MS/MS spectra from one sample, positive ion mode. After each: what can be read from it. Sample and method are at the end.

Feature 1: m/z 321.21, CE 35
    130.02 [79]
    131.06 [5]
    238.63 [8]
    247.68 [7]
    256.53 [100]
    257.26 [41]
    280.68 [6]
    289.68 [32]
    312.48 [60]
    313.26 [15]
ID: Tentative composition C19H29O4+. This spectrum alone may not be enough to confirm it. Eluted at 14.7 min.

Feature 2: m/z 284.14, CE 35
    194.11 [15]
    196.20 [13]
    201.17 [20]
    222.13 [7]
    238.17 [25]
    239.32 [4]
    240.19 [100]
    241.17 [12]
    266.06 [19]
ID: Tentative composition C16H18N3O2+. This spectrum alone may not be enough to confirm it. Eluted at 15.5 min.

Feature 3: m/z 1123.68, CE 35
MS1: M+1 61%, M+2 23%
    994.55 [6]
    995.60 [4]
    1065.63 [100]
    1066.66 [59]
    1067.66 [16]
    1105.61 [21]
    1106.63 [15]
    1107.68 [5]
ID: Tentative composition C60H92N8NaO11+. This spectrum alone may not be enough to confirm it. Eluted at 20.8 min.

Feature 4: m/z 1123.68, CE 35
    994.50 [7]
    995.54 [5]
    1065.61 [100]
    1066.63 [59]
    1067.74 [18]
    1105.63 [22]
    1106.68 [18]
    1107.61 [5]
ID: Tentative composition C60H92N8NaO11+. This spectrum alone may not be enough to confirm it. Eluted at 21.8 min.

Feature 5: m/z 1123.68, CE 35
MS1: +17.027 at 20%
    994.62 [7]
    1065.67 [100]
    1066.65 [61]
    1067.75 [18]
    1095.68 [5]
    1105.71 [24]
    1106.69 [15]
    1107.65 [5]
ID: Tentative composition C60H92N8NaO11+. This spectrum alone may not be enough to confirm it. Eluted at 24.3 min.

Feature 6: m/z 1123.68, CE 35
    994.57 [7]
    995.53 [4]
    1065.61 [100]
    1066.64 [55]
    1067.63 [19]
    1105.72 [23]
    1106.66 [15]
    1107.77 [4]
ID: Tentative composition C60H92N8NaO11+. This spectrum alone may not be enough to confirm it. Eluted at 34.6 min.

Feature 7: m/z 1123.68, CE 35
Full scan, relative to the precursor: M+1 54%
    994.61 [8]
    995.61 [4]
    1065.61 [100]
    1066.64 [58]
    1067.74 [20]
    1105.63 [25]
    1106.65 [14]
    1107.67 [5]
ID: Tentative composition C60H92N8NaO11+. This spectrum alone may not be enough to confirm it. Eluted at 35.4 min.
Possible structures for C60H92N8O11 [M+Na]+ (probability): 0.46 Aureobasidin A, CCC(C)C1NC(=O)C2CCCN2C(=O)C(Cc2ccccc2)N(C)C(=O)C(Cc2ccccc2)NC(=O)C(C(C)C)N(C)C(=O)C(C(C)CC)OC(=O)C(C(C)(C)O)N(C)C(=O)C(CC(C)C)NC(=O)C(C(C)C)N(C)C1=O; 0.54 not listed

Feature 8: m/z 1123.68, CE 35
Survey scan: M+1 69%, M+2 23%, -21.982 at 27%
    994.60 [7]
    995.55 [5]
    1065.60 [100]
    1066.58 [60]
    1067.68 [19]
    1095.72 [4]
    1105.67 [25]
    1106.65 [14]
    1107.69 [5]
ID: Tentative composition C60H92N8NaO11+. This spectrum alone may not be enough to confirm it. Eluted at 37.1 min.
Possible structures for C60H92N8O11 [M+Na]+ (probability): 0.46 Aureobasidin A, CCC(C)C1NC(=O)C2CCCN2C(=O)C(Cc2ccccc2)N(C)C(=O)C(Cc2ccccc2)NC(=O)C(C(C)C)N(C)C(=O)C(C(C)CC)OC(=O)C(C(C)(C)O)N(C)C(=O)C(CC(C)C)NC(=O)C(C(C)C)N(C)C1=O; 0.54 not listed

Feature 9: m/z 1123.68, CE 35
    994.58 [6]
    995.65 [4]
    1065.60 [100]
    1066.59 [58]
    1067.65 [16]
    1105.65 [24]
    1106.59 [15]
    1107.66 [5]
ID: Tentative composition C60H92N8NaO11+. This spectrum alone may not be enough to confirm it. Eluted at 41.8 min.

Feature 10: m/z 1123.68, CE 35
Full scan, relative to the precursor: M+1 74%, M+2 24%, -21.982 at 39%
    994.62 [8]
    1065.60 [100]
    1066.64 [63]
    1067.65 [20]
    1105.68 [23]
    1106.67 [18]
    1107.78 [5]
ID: Tentative composition C60H92N8NaO11+. This spectrum alone may not be enough to confirm it. Eluted at 42.8 min.

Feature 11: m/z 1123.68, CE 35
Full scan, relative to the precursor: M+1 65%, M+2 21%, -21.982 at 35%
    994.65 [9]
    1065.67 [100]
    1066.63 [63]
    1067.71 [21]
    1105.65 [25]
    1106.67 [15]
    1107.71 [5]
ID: Tentative composition C60H92N8NaO11+. This spectrum alone may not be enough to confirm it. Eluted at 44.0 min.
Possible structures for C60H92N8O11 [M+Na]+ (probability): 0.46 Aureobasidin A, CCC(C)C1NC(=O)C2CCCN2C(=O)C(Cc2ccccc2)N(C)C(=O)C(Cc2ccccc2)NC(=O)C(C(C)C)N(C)C(=O)C(C(C)CC)OC(=O)C(C(C)(C)O)N(C)C(=O)C(CC(C)C)NC(=O)C(C(C)C)N(C)C1=O; 0.54 not listed

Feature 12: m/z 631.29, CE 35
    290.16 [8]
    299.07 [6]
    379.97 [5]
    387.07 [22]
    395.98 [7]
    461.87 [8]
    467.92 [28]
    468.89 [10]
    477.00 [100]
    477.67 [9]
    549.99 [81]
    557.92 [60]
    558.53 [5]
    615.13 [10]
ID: Likely multiply charged ion. Another ion of the same compound would help confirm this. The spectrum may be mixed. Eluted at 44.6 min.

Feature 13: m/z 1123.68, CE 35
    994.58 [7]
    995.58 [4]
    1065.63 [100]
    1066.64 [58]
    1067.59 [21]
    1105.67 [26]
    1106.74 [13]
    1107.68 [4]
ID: Tentative composition C60H92N8NaO11+. This spectrum alone may not be enough to confirm it. Eluted at 44.9 min.
Possible structures for C60H92N8O11 [M+Na]+ (probability): 0.46 Aureobasidin A, CCC(C)C1NC(=O)C2CCCN2C(=O)C(Cc2ccccc2)N(C)C(=O)C(Cc2ccccc2)NC(=O)C(C(C)C)N(C)C(=O)C(C(C)CC)OC(=O)C(C(C)(C)O)N(C)C(=O)C(CC(C)C)NC(=O)C(C(C)C)N(C)C1=O; 0.54 not listed

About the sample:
Species named by the depositors: Lotus japonicus
Acquired on: LTQ-FT (Thermo Fisher Scientific)
This injection: organism: Lotus japonicus; tissue: stem; ecotype: B-129
Project: Metabolic profiling of flavonoids in Lotus japonicus
